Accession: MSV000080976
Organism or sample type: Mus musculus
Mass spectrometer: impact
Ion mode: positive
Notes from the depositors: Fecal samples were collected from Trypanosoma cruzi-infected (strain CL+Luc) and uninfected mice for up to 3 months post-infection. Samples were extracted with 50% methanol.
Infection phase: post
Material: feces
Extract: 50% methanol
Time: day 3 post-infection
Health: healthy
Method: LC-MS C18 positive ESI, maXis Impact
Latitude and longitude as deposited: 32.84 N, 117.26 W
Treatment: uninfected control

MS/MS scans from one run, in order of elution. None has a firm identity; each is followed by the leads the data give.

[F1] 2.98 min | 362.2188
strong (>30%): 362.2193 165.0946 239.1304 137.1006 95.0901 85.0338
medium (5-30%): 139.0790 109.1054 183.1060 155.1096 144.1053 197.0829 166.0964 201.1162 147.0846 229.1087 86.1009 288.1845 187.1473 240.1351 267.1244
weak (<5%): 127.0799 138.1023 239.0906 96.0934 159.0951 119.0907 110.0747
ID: Best ion formula, uncertain: C17H32NO7+. Much of the strong signal is not assigned to this ion.

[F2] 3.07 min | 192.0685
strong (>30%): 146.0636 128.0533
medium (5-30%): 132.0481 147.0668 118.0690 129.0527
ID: Composition C7H14NO3S+; not identified further.

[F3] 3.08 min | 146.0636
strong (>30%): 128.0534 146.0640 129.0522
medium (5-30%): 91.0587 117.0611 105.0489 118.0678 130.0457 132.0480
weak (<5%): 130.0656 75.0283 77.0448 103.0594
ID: Likely formula C6H11NOS ([M+H]+, ion C6H12NOS+). A better scan would help confirm this.
Annotated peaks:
146.0640 precursor
128.0534 C6H10NS+
91.0587 C4H11S+

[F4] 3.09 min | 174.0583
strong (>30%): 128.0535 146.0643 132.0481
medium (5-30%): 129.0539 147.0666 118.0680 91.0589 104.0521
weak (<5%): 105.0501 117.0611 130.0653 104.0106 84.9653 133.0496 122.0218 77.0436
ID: Best ion formula, uncertain: C7H12NO2S+.
Possible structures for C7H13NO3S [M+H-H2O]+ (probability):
0.21 N-acetyl-dl-methionine, CSCCC(NC(C)=O)C(=O)O
0.79 other
Annotated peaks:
146.0643 C6H12NOS+
132.0481 C5H10NOS+
128.0535 C6H10NS+
91.0589 C4H11S+

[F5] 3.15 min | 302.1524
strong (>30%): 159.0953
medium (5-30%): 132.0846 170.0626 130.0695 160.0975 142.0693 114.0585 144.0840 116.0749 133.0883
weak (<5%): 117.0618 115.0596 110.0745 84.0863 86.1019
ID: Tentative formulas, best first: C14H25NO4P+ (44% of fragment height). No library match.

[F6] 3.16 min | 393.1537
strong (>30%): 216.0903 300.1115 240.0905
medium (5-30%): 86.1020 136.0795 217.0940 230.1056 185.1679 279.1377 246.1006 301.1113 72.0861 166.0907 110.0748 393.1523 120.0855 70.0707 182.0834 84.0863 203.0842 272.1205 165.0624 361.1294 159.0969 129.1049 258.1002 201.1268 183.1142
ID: Likely formula C16H20N6O6 ([M+H]+, ion C16H21N6O6+). A better scan would help confirm this.
Possible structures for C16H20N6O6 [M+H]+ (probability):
0.39 COC(=O)NC(C(=O)OC)C(O)Cc1c(C)nc2n(C)c3nc[nH]c3c(=O)n12
0.61 other
Annotated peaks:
393.1523 precursor
361.1294 C15H17N6O5+
300.1115 C14H14N5O3+
203.0842 C11H11N2O2+
201.1268 C9H17N2O3+
183.1142 C9H15N2O2+
182.0834 C9H12NO3+

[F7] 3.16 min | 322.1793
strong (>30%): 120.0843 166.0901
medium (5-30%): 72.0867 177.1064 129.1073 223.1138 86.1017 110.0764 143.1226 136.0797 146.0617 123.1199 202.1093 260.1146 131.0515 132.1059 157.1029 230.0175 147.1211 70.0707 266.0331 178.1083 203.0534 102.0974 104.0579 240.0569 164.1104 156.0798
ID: Composition C16H24N3O4+; not identified further. A better scan would help confirm this. Much of the strong signal is not assigned to this ion.

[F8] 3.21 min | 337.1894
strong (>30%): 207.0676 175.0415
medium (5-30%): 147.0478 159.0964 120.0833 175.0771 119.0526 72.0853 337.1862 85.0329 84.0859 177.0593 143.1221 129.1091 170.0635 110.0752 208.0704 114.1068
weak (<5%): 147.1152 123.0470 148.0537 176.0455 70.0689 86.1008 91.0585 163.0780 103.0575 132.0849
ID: Best ion formula, uncertain: C21H25N2O2+. A better scan would help confirm this.
